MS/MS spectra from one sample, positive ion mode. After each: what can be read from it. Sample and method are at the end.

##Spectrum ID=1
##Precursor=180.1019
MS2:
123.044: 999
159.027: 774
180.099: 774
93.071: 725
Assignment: Tentative composition C10H14NO2+. RT 125 s.
Peak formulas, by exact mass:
- 93.071: C7H9+ (C3H5NO2 lost)
- 123.044: C7H7O2+ (C3H7N lost)
- 180.099: C10H14NO2+ (precursor)

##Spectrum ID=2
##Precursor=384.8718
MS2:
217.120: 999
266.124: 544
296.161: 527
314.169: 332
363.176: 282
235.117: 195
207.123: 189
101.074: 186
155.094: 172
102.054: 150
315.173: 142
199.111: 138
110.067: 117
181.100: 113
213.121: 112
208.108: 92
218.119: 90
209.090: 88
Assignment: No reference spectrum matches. No confident formula. Fragments with one fitting formula: 102.054 C4H8NO2+. RT 127 s.

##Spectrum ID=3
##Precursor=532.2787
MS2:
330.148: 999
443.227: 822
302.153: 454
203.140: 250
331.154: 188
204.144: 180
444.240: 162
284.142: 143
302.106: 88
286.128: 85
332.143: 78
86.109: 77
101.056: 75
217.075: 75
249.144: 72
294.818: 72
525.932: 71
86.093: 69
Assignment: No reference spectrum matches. Formula candidates: C31H38N3O5+ (83% of fragment height). RT 204 s.

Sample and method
Source: Staphylococcus aureus
Acquired on: maXis
Material: bacterial isolate extract
Clinical group: atopic dermatitis
Extract: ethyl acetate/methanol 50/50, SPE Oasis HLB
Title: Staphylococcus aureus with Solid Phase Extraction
Keywords: metabolomics, LC-MS
